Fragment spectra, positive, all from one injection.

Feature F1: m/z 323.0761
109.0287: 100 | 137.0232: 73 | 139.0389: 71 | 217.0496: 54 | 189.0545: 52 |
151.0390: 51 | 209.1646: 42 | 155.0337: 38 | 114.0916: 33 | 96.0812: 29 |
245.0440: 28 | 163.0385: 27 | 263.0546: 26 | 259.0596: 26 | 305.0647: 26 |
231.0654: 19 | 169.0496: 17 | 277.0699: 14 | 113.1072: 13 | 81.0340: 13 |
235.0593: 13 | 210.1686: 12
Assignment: By mass alone: 139.0389 C7H7O3+, 114.0916 C6H12NO+, 113.1072 C6H13N2+, 109.0287 C6H5O2+, 96.0812 C6H10N+, 81.0340 C5H5O+. Formula: undetermined. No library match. It comes off at 1.4 min.

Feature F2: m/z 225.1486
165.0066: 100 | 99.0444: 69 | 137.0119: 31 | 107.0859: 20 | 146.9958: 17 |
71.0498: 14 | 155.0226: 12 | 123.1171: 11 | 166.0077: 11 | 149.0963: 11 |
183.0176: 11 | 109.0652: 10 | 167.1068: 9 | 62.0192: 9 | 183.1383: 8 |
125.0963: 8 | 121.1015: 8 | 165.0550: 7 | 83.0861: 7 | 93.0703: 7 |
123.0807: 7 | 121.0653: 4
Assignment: By mass alone: 149.0963 C10H13O+, 125.0963 C8H13O+, 123.1171 C9H15+, 123.0807 C8H11O+, 109.0652 C7H9O+, 107.0859 C8H11+, 99.0444 C5H7O2+, 93.0703 C7H9+, 83.0861 C6H11+, 71.0498 C4H7O+. Formula: undetermined. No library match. It comes off at 1.4 min.

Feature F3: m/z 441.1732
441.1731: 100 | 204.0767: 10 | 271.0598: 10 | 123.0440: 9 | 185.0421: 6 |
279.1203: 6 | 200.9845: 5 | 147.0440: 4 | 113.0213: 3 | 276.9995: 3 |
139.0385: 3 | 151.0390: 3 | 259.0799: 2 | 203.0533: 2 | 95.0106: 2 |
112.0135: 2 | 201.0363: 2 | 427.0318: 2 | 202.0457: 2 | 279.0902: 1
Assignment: By mass alone: 123.0440 C7H7O2+. Formula: undetermined. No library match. It comes off at 1.4 min.

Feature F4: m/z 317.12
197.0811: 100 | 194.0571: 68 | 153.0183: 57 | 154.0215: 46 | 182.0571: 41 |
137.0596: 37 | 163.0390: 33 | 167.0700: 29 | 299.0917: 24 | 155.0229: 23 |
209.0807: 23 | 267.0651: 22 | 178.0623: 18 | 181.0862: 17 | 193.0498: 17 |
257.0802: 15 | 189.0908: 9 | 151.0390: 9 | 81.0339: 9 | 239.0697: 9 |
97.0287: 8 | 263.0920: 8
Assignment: Likely calcium adduct ion: CaC14H26O3Cl+. (p = 0.54). It comes off at 1.5 min.

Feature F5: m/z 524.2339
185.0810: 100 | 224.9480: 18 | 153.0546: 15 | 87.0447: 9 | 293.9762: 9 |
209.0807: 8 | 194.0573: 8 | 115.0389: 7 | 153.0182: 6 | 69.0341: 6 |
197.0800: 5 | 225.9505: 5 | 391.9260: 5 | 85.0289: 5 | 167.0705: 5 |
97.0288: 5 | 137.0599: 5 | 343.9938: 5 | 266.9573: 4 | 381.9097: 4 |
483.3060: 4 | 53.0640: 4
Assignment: By mass alone: 153.0546 C8H9O3+, 115.0389 C5H7O3+, 87.0447 C4H7O2+, 85.0289 C4H5O2+, 69.0341 C4H5O+. Formula: undetermined. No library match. It comes off at 1.5 min.

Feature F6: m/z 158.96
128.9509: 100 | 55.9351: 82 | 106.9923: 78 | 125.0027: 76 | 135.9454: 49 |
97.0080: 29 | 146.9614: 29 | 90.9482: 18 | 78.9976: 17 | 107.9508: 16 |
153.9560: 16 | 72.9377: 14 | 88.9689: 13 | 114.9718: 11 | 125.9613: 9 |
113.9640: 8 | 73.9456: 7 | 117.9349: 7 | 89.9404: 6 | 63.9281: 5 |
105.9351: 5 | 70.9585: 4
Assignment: Reads as inorganic or metal-containing ion. (p = 0.80). It comes off at 1.5 min.

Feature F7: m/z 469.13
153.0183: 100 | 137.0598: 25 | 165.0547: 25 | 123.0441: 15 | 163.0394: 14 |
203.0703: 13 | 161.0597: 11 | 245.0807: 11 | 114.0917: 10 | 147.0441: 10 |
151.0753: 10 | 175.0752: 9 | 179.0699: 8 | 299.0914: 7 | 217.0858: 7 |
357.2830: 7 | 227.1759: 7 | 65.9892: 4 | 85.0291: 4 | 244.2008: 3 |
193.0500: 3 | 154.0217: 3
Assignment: By mass alone: 123.0441 C7H7O2+, 114.0917 C6H12NO+. Formula: undetermined. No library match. It comes off at 1.5 min.

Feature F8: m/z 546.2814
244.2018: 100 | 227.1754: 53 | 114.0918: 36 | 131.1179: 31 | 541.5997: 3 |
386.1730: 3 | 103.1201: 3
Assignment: By mass alone: 131.1179 C6H15N2O+, 114.0918 C6H12NO+. Formula: undetermined. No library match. It comes off at 1.5 min.

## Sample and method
Organism or sample type: Euphorbiaceae
MS platform: Q-Exactive Plus
Study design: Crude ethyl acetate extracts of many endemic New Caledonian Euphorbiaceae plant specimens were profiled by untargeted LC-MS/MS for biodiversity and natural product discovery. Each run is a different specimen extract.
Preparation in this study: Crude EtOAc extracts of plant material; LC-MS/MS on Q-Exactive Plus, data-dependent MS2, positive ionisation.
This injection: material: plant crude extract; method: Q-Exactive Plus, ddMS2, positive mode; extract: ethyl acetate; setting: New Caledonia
Study: New Caledonian Euphorbiaceae part2
